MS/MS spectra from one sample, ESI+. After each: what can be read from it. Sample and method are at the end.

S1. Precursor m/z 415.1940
1. (93.070 7) (C7H9+)
2. (95.049 8) (C6H7O+)
3. (95.086 10) (C7H11+)
4. (97.065 17) (C6H9O+)
5. (99.044 8) (C5H7O2+)
6. (113.060 9) (C6H9O2+)
7. (119.086 8) (C9H11+)
8. (121.063 14) (C6H10NaO+)
9. (121.101 10) (C9H13+)
10. (123.042 100) (C5H8NaO2+)
11. (123.080 12)
12. (137.058 49) (C6H10NaO2+)
13. (161.096 8) (C11H13O+)
14. (165.052 8) (C7H10NaO3+)
15. (179.069 9) (C8H12NaO3+)
16. (181.083 13) (C8H14NaO3+)
17. (193.083 29) (C9H14NaO3+)
18. (195.099 7) (C9H16NaO3+)
19. (197.079 30) (C8H14NaO4+)
20. (207.098 18) (C10H16NaO3+)
21. (209.078 27) (C9H14NaO4+)
22. (211.094 15) (C9H16NaO4+)
23. (221.133 7) (C17H17+ loss of CH15NaO9)
24. (225.110 20) (C10H18NaO4+ loss of C8H14O5)
25. (255.118 15)
26. (267.121 19) (C12H20NaO5+ loss of C6H12O4)
27. (285.133 12) (C14H21O6+ loss of C4H11NaO3)
28. (341.158 10) (C15H26NaO7+ loss of C3H6O2)
What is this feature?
Tentative composition C18H32NaO9+. Another ion of the same compound would help confirm this. It comes off at 469 s.

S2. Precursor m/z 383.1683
1. (97.065 11) (C6H9O+)
2. (115.075 10) (C6H11O2+)
3. (119.086 13) (C9H11+)
4. (121.063 32) (C6H10NaO+)
5. (121.101 10) (C9H13+)
6. (123.042 100) (C5H8NaO2+)
7. (123.080 13)
8. (125.021 10) (C4H6NaO3+)
9. (137.057 60) (C6H10NaO2+)
10. (137.096 12) (C9H13O+)
11. (151.074 10) (C7H12NaO2+)
12. (177.089 15) (C9H14NaO2+)
13. (179.068 23) (C8H12NaO3+)
14. (179.105 13) (C9H16NaO2+)
15. (181.083 12) (C8H14NaO3+)
16. (193.084 25) (C9H14NaO3+ loss of C8H14O5)
17. (195.099 20) (C9H16NaO3+ loss of C8H12O5)
18. (197.079 16) (C8H14NaO4+ loss of C9H14O4)
19. (209.079 18) (C9H14NaO4+ loss of C8H14O4)
20. (211.094 10) (C9H16NaO4+ loss of C8H12O4)
21. (237.109 28) (C11H18NaO4+ loss of C6H10O4)
22. (253.104 16) (C11H18NaO5+ loss of C6H10O3)
23. (267.121 14) (C12H20NaO5+ loss of C5H8O3)
24. (295.151 17) (C14H24NaO5+ loss of C3H4O3)
25. (301.180 9)
26. (302.182 10)
27. (309.132 12) (C16H21O6+ loss of CH7NaO2)
28. (348.189 11)
What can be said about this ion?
Ion C17H28NaO8+, likely [M+Na]+ of C17H28O8; structure open. It comes off at 487 s.

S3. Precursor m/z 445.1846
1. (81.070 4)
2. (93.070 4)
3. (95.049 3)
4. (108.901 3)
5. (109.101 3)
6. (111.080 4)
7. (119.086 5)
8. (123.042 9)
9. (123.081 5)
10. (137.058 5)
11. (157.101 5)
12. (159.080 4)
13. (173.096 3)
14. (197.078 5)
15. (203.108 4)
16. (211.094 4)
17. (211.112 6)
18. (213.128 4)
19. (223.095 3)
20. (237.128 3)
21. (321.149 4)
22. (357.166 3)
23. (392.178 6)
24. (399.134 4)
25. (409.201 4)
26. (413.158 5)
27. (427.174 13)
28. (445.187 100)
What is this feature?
Mass differences fit H2O to 427.174, CH4O to 413.158. Fragments with one fitting formula: 157.101 C12H13+, 119.086 C9H11+, 111.080 C7H11O+, 109.101 C8H13+, 95.049 C6H7O+, 93.070 C7H9+, 81.070 C6H9+. It comes off at 408 s.

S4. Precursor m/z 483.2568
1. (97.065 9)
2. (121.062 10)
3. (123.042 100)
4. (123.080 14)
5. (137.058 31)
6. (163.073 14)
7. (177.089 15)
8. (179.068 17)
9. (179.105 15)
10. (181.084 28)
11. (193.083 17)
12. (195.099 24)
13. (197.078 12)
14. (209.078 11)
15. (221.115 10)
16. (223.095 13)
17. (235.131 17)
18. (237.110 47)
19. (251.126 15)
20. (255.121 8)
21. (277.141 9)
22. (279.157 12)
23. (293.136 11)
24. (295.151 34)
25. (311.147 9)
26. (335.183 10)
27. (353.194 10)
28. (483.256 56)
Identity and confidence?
Fragments with one fitting formula: 97.065 C6H9O+. Formula candidates: C23H40NaO9+, score 0.30. It comes off at 570 s.

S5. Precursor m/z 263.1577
1. (79.054 2) (C6H7+ loss of C9H16N2S)
2. (81.070 14) (C6H9+ loss of C9H14N2S)
3. (83.086 3) (C6H11+ loss of C9H12N2S)
4. (91.054 2) (C7H7+ loss of C8H16N2S)
5. (93.070 2) (C7H9+ loss of C8H14N2S)
6. (95.086 14) (C7H11+ loss of C8H12N2S)
7. (99.080 3)
8. (105.070 3) (C8H9+ loss of C7H14N2S)
9. (107.085 3) (C8H11+ loss of C7H12N2S)
10. (109.101 10) (C8H13+ loss of C7H10N2S)
11. (119.086 3) (C9H11+ loss of C6H12N2S)
12. (121.101 4) (C9H13+ loss of C6H10N2S)
13. (123.081 4)
14. (123.117 5) (C9H15+ loss of C6H8N2S)
15. (133.101 4) (C10H13+ loss of C5H10N2S)
16. (135.117 3) (C10H15+ loss of C5H8N2S)
17. (137.133 4) (C10H17+ loss of C5H6N2S)
18. (147.117 3) (C11H15+ loss of C4H8N2S)
19. (149.133 3) (C11H17+ loss of C4H6N2S)
20. (151.032 6) (C7H7N2S+ loss of C8H16)
21. (161.132 3) (C12H17+ loss of C3H6N2S)
22. (163.148 2) (C12H19+ loss of C3H4N2S)
23. (165.164 2) (C12H21+ loss of C3H2N2S)
24. (175.148 2) (C13H19+ loss of C2H4N2S)
25. (205.084 2)
26. (207.095 16) (C11H15N2S+ loss of C4H8)
27. (245.226 10)
28. (263.159 100) (C15H23N2S+ precursor)
What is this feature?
Tentative composition C15H23N2S+. The call may need more than this one scan. It comes off at 639 s.
Chance of each structure for C15H22N2S [M+H]+: N,N-dibutyl-1,3-benzothiazol-2-amine, CCCCN(CCCC)c1nc2ccccc2s1 32%; other 68%

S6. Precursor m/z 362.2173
1. (79.055 15) (C6H7+)
2. (81.070 16) (C6H9+)
3. (85.029 18) (C4H5O2+)
4. (85.065 26) (C5H9O+)
5. (93.070 27) (C7H9+)
6. (95.086 36) (C7H11+)
7. (97.065 58) (C6H9O+)
8. (99.044 55) (C5H7O2+)
9. (101.060 60) (C5H9O2+)
10. (107.085 14) (C8H11+)
11. (109.065 29) (C7H9O+)
12. (109.101 18) (C8H13+)
13. (111.080 49) (C7H11O+)
14. (113.060 100) (C6H9O2+)
15. (115.075 17) (C6H11O2+)
16. (121.101 26) (C9H13+)
17. (123.080 38)
18. (127.075 17) (C7H11O2+)
19. (137.096 18) (C9H13O+)
20. (139.075 15) (C8H11O2+)
21. (141.091 18) (C8H13O2+)
22. (155.070 35) (C8H11O3+)
23. (173.081 22) (C8H13O4+ loss of C9H19NO3)
24. (215.129 16) (C11H19O4+ loss of C6H13NO3)
25. (281.152 17)
26. (299.163 17)
27. (327.159 31)
28. (345.164 69)
What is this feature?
Ion C17H32NO7+, likely [M+NH4]+ of C17H28O7; structure open. It comes off at 453 s.

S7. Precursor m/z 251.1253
1. (95.085 3) (C7H11+ loss of C5H9NaO4)
2. (107.086 3)
3. (109.065 2)
4. (109.101 4) (C8H13+ loss of C4H7NaO4)
5. (119.086 3)
6. (121.101 3) (C9H13+ loss of C3H7NaO4)
7. (123.042 2)
8. (123.080 8)
9. (133.101 3) (C10H13+ loss of C2H7NaO4)
10. (135.117 3)
11. (145.101 2)
12. (147.117 3)
13. (149.096 3)
14. (159.117 3)
15. (163.074 2)
16. (163.111 3)
17. (173.133 3)
18. (187.148 3)
19. (191.107 4) (C12H15O2+ loss of H5NaO2)
20. (191.144 3)
21. (193.083 74) (C9H14NaO3+ loss of C3H6O)
22. (193.121 3)
23. (204.958 2)
24. (205.122 2)
25. (219.101 3)
26. (233.116 4)
27. (233.154 5)
28. (251.126 100) (C12H20NaO4+ precursor)
Best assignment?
Tentative composition C12H20NaO4+. It comes off at 520 s.

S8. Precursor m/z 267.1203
1. (91.054 15) (C7H7+ loss of C5H13NaO5)
2. (95.085 5) (C7H11+ loss of C5H9NaO5)
3. (97.065 4) (C6H9O+ loss of C6H11NaO4)
4. (105.070 4) (C8H9+ loss of C4H11NaO5)
5. (109.065 8) (C7H9O+ loss of C5H11NaO4)
6. (109.101 5) (C8H13+ loss of C4H7NaO5)
7. (113.060 4) (C6H9O2+ loss of C6H11NaO3)
8. (119.085 4) (C9H11+ loss of C3H9NaO5)
9. (121.101 5) (C9H13+ loss of C3H7NaO5)
10. (123.042 12) (C5H8NaO2+ loss of C7H12O3)
11. (123.080 15)
12. (135.080 4) (C9H11O+ loss of C3H9NaO4)
13. (137.057 5) (C6H10NaO2+ loss of C6H10O3)
14. (145.101 3) (C11H13+ loss of CH7NaO5)
15. (163.112 4) (C11H15O+ loss of CH5NaO4)
16. (165.091 4) (C10H13O2+ loss of C2H7NaO3)
17. (169.047 5) (C6H10NaO4+ loss of C6H10O)
18. (169.086 7) (C9H13O3+ loss of C3H7NaO2)
19. (179.068 9) (C8H12NaO3+ loss of C4H8O2)
20. (179.105 13) (C9H16NaO2+ loss of C3H4O3)
21. (193.084 11) (C9H14NaO3+ loss of C3H6O2)
22. (207.138 5)
23. (209.078 34) (C9H14NaO4+ loss of C3H6O)
24. (209.117 6) (C12H17O3+ loss of H3NaO2)
25. (226.123 9)
26. (235.133 4)
27. (249.053 7)
28. (267.120 100) (C12H20NaO5+ precursor)
What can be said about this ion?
Ion C12H20NaO5+, likely [M+Na]+ of C12H20O5; structure open. It comes off at 542 s.

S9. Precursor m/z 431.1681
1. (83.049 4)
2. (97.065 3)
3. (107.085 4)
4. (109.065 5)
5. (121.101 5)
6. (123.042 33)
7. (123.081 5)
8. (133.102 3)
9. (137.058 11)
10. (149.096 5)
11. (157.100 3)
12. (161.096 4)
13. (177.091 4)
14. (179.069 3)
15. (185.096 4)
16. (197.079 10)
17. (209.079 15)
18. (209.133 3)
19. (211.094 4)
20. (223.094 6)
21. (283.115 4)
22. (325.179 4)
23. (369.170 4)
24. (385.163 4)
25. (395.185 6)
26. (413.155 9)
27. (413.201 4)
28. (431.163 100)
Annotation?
Mass differences fit CH2O2 to 385.163. Formula candidates: C21H28NaO8+, score 0.68. Top candidate: [M+Na]+ of C21H28O8. Assuming C21H28NaO8+: peaks explained: 385.163 C20H26NaO6+, 283.115 C12H20NaO6+, 223.094 C10H16NaO4+, 211.094 C9H16NaO4+, 209.133 C16H17+, 209.079 C9H14NaO4+, 197.079 C8H14NaO4+, 185.096 C13H13O+, 179.069 C8H12NaO3+, 177.091 C11H13O2+, 161.096 C11H13O+, 149.096 C10H13O+, 137.058 C6H10NaO2+, 133.102 C10H13+, 123.042 C5H8NaO2+, 121.101 C9H13+, 109.065 C7H9O+, 107.085 C8H11+, 97.065 C6H9O+, 83.049 C5H7O+. It comes off at 400 s.

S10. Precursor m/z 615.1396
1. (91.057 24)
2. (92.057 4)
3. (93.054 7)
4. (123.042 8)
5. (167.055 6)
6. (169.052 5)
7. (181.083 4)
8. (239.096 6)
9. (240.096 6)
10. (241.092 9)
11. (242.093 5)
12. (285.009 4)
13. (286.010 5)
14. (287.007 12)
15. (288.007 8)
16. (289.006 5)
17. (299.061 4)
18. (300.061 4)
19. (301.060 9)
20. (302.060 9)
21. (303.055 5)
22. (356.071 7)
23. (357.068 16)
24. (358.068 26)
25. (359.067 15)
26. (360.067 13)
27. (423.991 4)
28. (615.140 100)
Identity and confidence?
Fragments with one fitting formula: 93.054 C3H9O3+. It comes off at 724 s.

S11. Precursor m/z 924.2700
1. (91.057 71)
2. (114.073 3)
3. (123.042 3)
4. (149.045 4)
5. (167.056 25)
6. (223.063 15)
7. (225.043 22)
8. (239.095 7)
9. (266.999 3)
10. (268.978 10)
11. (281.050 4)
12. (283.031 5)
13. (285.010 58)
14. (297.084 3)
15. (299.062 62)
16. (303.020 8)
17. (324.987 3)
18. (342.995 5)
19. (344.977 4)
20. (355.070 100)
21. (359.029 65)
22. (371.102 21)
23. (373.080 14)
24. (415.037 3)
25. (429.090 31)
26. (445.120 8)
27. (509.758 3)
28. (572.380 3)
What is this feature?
Reads as siloxane background ion. It comes off at 676 s.

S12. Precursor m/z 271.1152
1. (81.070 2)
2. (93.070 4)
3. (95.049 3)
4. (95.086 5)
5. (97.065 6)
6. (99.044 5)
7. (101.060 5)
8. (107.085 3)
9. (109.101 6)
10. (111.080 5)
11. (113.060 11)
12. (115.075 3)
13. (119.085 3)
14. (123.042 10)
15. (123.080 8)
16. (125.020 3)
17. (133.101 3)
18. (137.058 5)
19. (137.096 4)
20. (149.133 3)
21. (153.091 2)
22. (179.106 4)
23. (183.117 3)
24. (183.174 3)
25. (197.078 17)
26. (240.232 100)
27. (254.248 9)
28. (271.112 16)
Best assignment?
Tentative composition C11H20NaO6+. Another ion of the same compound would help confirm this. It comes off at 518 s.

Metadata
Source given for the study: environmental samples
Acquired on: Q Exactive
Preparation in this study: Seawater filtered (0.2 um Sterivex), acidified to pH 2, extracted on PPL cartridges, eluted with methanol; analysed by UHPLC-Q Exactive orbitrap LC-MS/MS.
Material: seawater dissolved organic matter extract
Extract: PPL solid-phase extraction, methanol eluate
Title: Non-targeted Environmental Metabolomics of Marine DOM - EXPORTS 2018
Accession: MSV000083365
